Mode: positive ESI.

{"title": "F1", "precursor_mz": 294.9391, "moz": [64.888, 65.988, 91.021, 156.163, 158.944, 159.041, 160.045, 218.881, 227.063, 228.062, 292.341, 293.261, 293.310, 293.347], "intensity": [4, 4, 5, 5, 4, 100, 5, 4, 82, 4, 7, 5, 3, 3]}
Likely inorganic or metal-containing ion. This scan alone may not settle the call. Eluted at 11.9 min.

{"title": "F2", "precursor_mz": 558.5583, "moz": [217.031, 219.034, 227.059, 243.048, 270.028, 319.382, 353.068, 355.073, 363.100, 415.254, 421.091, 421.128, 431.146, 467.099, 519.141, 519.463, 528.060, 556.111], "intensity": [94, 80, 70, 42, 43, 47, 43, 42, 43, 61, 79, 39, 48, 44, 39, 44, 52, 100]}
Best ion formula, uncertain: C36H73NNaO+. Another ion of the same compound would help confirm this. Much of the strong signal is not assigned to this ion. Eluted at 12.0 min.

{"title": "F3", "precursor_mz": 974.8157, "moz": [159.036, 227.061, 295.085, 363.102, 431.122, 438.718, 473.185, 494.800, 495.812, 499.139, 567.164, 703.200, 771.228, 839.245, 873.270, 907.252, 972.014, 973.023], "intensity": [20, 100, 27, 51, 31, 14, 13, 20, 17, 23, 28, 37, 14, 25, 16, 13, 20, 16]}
Best ion formula, uncertain: C63H108NO6+. This scan alone may not settle the call. Much of the strong signal is not assigned to this ion. Eluted at 11.9 min.

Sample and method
Organism or sample type: Cyanobacteria
Acquired on: maXis
Study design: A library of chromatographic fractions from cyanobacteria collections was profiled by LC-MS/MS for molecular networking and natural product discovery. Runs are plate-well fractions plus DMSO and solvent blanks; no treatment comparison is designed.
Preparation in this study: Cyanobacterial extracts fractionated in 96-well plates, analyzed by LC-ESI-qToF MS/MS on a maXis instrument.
Sample: method: LC-ESI-qToF MS/MS, maXis
Data set: Cyanobacteria
